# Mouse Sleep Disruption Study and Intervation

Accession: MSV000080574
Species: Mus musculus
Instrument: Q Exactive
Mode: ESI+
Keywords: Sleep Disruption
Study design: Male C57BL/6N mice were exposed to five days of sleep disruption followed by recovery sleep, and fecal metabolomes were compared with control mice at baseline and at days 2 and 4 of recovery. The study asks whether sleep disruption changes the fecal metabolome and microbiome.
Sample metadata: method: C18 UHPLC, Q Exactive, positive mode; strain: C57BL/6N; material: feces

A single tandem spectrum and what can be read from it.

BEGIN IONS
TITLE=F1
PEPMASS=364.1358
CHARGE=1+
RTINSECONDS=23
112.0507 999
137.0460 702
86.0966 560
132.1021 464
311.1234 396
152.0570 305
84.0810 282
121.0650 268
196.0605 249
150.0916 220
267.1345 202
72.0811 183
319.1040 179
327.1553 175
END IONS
Small ions: 150.0916 C9H12NO+, 121.0650 C8H9O+, 86.0966 C5H12N+, 84.0810 C5H10N+, 72.0811 C4H10N+. Formula: undetermined. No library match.
